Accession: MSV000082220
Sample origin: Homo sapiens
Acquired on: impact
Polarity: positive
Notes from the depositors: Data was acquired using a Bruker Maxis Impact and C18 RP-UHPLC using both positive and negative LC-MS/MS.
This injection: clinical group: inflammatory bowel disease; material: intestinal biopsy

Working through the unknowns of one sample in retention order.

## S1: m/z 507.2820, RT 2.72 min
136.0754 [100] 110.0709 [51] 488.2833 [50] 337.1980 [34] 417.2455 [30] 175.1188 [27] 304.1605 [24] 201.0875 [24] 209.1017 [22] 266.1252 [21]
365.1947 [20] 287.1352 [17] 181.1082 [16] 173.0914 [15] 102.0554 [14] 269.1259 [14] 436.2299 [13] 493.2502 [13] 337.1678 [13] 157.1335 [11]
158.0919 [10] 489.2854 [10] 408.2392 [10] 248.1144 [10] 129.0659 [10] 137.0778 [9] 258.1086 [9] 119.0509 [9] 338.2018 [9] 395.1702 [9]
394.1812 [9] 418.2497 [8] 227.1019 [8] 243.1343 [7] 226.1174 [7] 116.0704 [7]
Small ions: 173.0914 C7H13N2O3+, 158.0919 C6H12N3O2+, 157.1335 C8H17N2O+, 136.0754 C8H10NO+, 129.0659 C5H9N2O2+, 116.0704 C5H10NO2+, 110.0709 C5H8N3+, 102.0554 C4H8NO2+.

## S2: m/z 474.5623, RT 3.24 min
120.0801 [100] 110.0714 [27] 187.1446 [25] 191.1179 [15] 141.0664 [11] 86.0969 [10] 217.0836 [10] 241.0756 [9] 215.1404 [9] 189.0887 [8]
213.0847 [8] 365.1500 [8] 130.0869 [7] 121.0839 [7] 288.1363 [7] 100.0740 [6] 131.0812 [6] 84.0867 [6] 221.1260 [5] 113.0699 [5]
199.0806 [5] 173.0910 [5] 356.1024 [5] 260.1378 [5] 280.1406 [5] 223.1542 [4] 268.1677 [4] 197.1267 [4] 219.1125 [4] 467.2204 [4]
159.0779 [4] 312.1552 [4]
Small ions: 131.0812 C5H11N2O2+, 110.0714 C5H8N3+, 86.0969 C5H12N+.

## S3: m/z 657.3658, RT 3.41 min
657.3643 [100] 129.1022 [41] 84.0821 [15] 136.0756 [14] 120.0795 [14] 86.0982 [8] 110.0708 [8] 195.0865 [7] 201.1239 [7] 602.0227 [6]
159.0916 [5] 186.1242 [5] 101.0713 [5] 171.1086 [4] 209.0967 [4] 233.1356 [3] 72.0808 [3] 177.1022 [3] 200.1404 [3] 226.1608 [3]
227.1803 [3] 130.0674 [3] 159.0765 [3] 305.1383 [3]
Small ions: 159.0916 C10H11N2+, 159.0765 C6H11N2O3+, 136.0756 C8H10NO+, 110.0708 C5H8N3+, 101.0713 C4H9N2O+, 72.0808 C4H10N+.

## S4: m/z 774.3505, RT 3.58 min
388.0985 [100] 501.1813 [47] 572.2181 [32](C23H34N5O12+) 231.0605 [30](C8H11N2O6+) 473.1867 [28] 273.0724 [26] 129.1024 [22] 573.2230 [17](C20H37N4O15+) 158.0449 [12](C6H8NO4+) 502.1877 [12]
360.1067 [11](C18H18NO7+) 86.0967 [11](C5H12N+) 474.1946 [11] 84.0816 [10](C5H10N+) 136.0737 [10] 389.0968 [9] 342.0898 [9] 643.2516 [8] 203.0650 [8] 159.0938 [8]
120.0782 [7] 130.0536 [7] 622.0181 [6] 144.0799 [6](C10H10N+) 274.0778 [5] 230.1187 [5] 185.0918 [5](C8H13N2O3+)
Tentative composition C32H52N7O15+. Confidence 0.55.

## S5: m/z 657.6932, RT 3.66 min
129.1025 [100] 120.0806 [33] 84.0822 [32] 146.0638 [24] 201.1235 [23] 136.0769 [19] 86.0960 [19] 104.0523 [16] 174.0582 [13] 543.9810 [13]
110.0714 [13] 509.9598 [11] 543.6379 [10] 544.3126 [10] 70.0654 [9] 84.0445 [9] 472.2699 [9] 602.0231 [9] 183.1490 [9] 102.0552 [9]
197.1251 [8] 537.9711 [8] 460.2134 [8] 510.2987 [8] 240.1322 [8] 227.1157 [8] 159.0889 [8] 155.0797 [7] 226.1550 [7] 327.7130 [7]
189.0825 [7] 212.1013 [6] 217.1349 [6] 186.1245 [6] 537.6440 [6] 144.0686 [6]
Small ions: 110.0714 C5H8N3+, 102.0552 C4H8NO2+, 86.0960 C5H12N+, 84.0445 C4H6NO+, 70.0654 C4H8N+.

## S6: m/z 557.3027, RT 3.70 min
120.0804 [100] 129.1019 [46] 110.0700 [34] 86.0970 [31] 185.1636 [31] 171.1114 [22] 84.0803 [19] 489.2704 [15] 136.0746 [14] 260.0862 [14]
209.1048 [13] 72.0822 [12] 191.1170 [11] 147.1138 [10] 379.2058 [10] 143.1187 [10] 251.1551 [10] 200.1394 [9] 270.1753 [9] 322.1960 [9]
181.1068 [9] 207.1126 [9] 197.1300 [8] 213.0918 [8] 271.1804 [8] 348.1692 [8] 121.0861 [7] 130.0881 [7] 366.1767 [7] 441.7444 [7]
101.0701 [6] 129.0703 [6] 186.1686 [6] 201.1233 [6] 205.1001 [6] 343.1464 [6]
Small ions: 129.0703 C10H9+, 84.0803 C5H10N+.

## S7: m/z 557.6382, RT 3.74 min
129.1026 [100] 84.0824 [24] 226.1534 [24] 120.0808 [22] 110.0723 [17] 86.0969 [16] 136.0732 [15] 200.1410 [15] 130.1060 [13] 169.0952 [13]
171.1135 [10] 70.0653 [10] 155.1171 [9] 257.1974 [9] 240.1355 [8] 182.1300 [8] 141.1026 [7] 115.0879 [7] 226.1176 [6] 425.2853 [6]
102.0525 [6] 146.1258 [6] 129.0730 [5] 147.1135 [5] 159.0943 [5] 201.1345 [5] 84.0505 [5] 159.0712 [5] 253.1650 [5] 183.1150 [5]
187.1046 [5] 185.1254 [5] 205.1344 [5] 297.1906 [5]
Small ions: 141.1026 C7H13N2O+, 86.0969 C5H12N+, 70.0653 C4H8N+.

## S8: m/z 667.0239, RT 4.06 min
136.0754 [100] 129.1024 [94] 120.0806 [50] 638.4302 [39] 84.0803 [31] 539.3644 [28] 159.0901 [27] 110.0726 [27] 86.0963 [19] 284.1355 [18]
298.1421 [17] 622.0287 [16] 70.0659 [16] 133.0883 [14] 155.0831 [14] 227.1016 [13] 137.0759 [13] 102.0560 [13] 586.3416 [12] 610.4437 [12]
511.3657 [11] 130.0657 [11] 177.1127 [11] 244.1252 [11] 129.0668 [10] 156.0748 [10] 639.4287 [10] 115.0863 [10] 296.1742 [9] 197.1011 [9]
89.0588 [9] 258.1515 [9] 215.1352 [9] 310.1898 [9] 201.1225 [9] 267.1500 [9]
Small ions: 136.0754 C8H10NO+, 115.0863 C5H11N2O+, 86.0963 C5H12N+, 84.0803 C5H10N+.

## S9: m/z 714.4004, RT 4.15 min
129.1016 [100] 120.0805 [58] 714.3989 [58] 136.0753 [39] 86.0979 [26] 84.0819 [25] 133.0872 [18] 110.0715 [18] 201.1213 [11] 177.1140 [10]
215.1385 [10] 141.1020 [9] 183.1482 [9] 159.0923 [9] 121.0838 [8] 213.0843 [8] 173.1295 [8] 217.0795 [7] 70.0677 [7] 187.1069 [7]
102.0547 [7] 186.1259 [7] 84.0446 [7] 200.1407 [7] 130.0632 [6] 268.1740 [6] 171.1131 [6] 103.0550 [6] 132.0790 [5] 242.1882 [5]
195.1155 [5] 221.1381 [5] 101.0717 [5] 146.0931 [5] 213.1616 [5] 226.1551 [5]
Small ions: 171.1131 C8H15N2O2+, 141.1020 C7H13N2O+, 136.0753 C8H10NO+, 102.0547 C4H8NO2+, 84.0446 C4H6NO+.

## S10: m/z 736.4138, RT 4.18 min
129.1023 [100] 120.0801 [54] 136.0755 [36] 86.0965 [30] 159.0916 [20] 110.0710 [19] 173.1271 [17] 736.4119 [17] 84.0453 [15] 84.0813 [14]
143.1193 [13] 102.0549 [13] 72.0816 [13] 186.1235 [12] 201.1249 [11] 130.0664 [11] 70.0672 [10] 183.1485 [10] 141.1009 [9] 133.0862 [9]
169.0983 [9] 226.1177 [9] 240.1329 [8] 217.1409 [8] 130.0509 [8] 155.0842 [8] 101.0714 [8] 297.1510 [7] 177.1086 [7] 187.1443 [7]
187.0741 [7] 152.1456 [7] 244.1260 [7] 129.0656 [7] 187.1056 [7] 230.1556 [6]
Small ions: 159.0916 C10H11N2+, 136.0755 C8H10NO+, 133.0862 C6H13O3+, 129.0656 C5H9N2O2+, 110.0710 C5H8N3+, 102.0549 C4H8NO2+, 86.0965 C5H12N+, 84.0813 C5H10N+.

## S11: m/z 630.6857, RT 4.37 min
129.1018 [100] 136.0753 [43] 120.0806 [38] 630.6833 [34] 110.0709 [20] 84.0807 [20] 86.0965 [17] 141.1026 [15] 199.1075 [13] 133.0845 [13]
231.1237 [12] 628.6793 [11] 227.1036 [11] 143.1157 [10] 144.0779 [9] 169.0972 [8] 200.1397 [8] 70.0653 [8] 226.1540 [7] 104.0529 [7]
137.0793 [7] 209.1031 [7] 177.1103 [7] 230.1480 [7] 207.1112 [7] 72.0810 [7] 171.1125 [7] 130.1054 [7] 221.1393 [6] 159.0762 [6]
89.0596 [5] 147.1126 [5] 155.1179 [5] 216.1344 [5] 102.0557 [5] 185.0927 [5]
Small ions: 171.1125 C8H15N2O2+, 169.0972 C8H13N2O2+, 159.0762 C6H11N2O3+, 155.1179 C8H15N2O+, 147.1126 C6H15N2O2+, 141.1026 C7H13N2O+, 136.0753 C8H10NO+, 110.0709 C5H8N3+, 89.0596 C4H9O2+, 86.0965 C5H12N+, 84.0807 C5H10N+, 72.0810 C4H10N+, 70.0653 C4H8N+.

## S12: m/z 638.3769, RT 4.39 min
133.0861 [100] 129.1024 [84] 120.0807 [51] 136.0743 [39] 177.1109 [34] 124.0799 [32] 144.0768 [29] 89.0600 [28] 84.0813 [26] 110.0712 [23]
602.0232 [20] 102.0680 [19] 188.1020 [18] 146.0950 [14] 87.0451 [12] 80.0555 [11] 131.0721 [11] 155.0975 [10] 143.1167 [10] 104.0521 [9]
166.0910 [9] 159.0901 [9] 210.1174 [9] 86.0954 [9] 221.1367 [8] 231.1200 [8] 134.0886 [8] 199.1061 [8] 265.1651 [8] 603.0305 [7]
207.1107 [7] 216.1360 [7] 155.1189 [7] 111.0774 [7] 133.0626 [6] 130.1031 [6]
Small ions: 144.0768 C5H10N3O2+, 133.0861 C6H13O3+, 110.0712 C5H8N3+, 89.0600 C4H9O2+, 84.0813 C5H10N+.

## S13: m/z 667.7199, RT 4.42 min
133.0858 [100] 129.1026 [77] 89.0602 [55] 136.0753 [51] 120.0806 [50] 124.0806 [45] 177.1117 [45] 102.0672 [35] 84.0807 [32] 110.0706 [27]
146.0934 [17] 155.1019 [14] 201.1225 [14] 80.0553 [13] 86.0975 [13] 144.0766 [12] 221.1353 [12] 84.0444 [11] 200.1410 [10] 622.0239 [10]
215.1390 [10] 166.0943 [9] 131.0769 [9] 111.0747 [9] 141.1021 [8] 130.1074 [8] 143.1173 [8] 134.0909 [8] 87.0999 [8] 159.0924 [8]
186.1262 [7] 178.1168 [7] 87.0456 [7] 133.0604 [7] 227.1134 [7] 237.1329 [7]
Small ions: 144.0766 C5H10N3O2+, 141.1021 C7H13N2O+, 136.0753 C8H10NO+, 133.0858 C6H13O3+, 110.0706 C5H8N3+, 89.0602 C4H9O2+, 84.0807 C5H10N+, 84.0444 C4H6NO+.

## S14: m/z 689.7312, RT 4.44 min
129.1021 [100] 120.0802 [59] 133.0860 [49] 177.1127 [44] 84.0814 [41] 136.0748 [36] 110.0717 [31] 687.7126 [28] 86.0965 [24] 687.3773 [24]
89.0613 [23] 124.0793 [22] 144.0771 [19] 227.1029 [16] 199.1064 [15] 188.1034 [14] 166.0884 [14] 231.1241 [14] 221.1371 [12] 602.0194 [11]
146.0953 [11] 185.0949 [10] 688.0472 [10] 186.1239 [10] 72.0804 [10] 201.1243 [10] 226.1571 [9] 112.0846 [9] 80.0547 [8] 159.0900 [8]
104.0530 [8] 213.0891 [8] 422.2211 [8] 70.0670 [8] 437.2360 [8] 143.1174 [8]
Small ions: 143.1174 C7H15N2O+, 133.0860 C6H13O3+, 86.0965 C5H12N+, 72.0804 C4H10N+.

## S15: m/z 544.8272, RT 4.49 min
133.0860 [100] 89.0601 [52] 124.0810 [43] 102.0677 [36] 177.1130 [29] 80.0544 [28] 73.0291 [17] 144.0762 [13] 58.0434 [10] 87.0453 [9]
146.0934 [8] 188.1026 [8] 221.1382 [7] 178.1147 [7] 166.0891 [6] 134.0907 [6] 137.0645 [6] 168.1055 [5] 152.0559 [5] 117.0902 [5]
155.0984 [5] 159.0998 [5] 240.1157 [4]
Small ions: 144.0762 C5H10N3O2+, 133.0860 C6H13O3+, 89.0601 C4H9O2+.

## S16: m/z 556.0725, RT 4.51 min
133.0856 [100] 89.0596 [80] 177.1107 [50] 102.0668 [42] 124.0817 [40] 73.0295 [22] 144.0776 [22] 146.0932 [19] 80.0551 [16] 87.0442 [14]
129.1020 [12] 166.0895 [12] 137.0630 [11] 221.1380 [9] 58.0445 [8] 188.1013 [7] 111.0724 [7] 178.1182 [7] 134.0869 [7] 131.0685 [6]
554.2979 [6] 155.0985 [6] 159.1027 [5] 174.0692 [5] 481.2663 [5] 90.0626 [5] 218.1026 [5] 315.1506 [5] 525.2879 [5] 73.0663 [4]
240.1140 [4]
Small ions: 133.0856 C6H13O3+, 89.0596 C4H9O2+, 87.0442 C4H7O2+.
